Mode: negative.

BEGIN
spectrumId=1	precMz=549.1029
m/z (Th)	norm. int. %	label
121.030	100	C7H5O2-
165.020	89	C8H5O4-
121.751	14
END
Tentatively O=C(O)c1ccc(C(=O)OCCOC(=O)c2ccc(C(=O)OCCOC(=O)c3ccc(C(=O)O)cc3)cc2)cc1 or a related isomer (C28H22O12, [M-H]-). Eluted at 5.3 min. Collision energy 30.
Possible structures for C28H22O12 [M-H]- (probability): O=C(O)c1ccc(C(=O)OCCOC(=O)c2ccc(C(=O)OCCOC(=O)c3ccc(C(=O)O)cc3)cc2)cc1, p=38%; something else, p=62%

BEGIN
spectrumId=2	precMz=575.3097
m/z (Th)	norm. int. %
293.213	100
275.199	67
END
Best ion formula, uncertain: C28H47O12-. A better scan would help confirm this. Eluted at 5.3 min. Collision energy 30.

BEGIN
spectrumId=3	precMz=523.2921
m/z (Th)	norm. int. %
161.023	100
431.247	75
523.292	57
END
Best ion formula, uncertain: C28H43O9-. This ion alone may not settle the call. Eluted at 5.3 min. Collision energy 30.

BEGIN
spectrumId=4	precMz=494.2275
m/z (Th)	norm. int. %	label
294.179	100
326.204	51
249.185	45	C16H25O2-
325.200	24
208.977	12
END
Best ion formula, uncertain: C25H31F3N3O4-. Eluted at 5.4 min. Collision energy 30.
Possible structures for C25H32F3N3O4 [M-H]- (probability): Silodosin, CC(Cc1cc2c(c(C(N)=O)c1)N(CCCO)CC2)NCCOc1ccccc1OCC(F)(F)F, p=48%; something else, p=52%

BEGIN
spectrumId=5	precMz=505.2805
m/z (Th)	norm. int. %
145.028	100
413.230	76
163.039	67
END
Best ion formula, uncertain: C28H41O8-. A better scan would help confirm this. Eluted at 5.4 min. Collision energy 30.

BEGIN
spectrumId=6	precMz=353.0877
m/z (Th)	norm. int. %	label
191.055	100	C7H11O6- quinate
135.045	41	C8H7O2- from *C=Cc1ccc(O)c(O)c1
END
Likely Chlorogenic Acid, O=C(C=Cc1ccc(O)c(O)c1)OC1CC(O)(C(=O)O)CC(O)C1O (C16H18O9, [M-H]-). Likely class: Cinnamic acids and derivatives. Eluted at 5.5 min. Collision energy 30.
Possible structures for C16H18O9 [M-H]- (probability): Chlorogenic Acid, O=C(C=Cc1ccc(O)c(O)c1)OC1CC(O)(C(=O)O)CC(O)C1O, p=84%; Cryptochlorogenic acid, O=C(C=Cc1ccc(O)c(O)c1)OC1C(O)CC(O)(C(=O)O)CC1O, p=4%; something else, p=12%

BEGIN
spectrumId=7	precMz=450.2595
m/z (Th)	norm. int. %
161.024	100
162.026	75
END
C25H37O7-; most likely C25H38O7 as [M-H]-. No structure assigned. The selected precursor is its M+1 isotope peak. Eluted at 5.5 min. Collision energy 30.

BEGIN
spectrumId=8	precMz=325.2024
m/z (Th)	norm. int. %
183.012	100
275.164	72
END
Best ion formula, uncertain: C18H29O5-. Some main peaks are unassigned, so the spectrum may be mixed. Eluted at 5.5 min. Collision energy 30.

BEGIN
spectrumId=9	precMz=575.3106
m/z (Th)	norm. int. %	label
293.211	100	C18H29O3-
348.399	32
END
A weak lead: MGMG 18:3;O, C27H46O10, [M+HCOO]-. A better scan would help confirm this. Eluted at 5.5 min. Collision energy 30.

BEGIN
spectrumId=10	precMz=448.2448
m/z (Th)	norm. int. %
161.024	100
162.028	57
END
C25H35O7-; most likely C25H36O7 as [M-H]-. No structure assigned. The selected precursor is its M+1 isotope peak. Eluted at 5.6 min. Collision energy 30.

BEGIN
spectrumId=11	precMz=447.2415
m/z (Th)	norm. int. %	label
161.024	100	C9H5O3-
279.235	33
134.037	31	C8H6O2-•
180.026	11
END
C25H35O7-; most likely C25H36O7 as [M-H]-. No structure assigned. A better scan would help confirm this. The spectrum may be mixed. Eluted at 5.6 min. Collision energy 30.

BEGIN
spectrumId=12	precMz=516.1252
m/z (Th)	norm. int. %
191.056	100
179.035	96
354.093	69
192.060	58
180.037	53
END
[M-H]- of C25H24O12; best candidate, uncertain: 3,4-di-O-caffeoylquinic acid, O=C(C=Cc1ccc(O)c(O)c1)OC1CC(O)(C(=O)O)CC(O)C1OC(=O)C=Cc1ccc(O)c(O)c1. Likely class: Organooxygen compounds. The selected precursor is its M+1 isotope peak. Eluted at 5.7 min. Collision energy 30.

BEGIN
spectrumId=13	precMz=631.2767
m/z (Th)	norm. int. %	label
587.286	100	C32H43O10-
161.025	31	C9H5O3-
END
Best ion formula, uncertain: C33H43O12-. Eluted at 5.7 min. Collision energy 30.

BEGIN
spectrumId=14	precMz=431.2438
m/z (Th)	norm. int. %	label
145.029	100	C9H5O2-
285.205	32	C16H29O4-
END
Ion formula C25H35O6-; adduct and structure open. Eluted at 5.7 min. Collision energy 30.

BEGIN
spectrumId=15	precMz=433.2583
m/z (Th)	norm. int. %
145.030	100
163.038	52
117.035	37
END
Ion formula C25H37O6-; adduct and structure open. A better scan would help confirm this. Eluted at 5.8 min. Collision energy 30.

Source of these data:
Organism or sample type: Ipomoea batatas
Instrument: Shimadzu LCMS-9030
Study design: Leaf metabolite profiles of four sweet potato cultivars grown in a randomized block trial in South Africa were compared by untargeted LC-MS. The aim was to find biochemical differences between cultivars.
Sample metadata: method: reversed-phase C18, negative mode, Shimadzu LCMS-9030 qTOF; extract: 80% methanol; strain: Jane; material: leaves; chromatography: Reversed phase; Shim pack Velox C18 (100 x 2.1 mm, 2.7 um)
Data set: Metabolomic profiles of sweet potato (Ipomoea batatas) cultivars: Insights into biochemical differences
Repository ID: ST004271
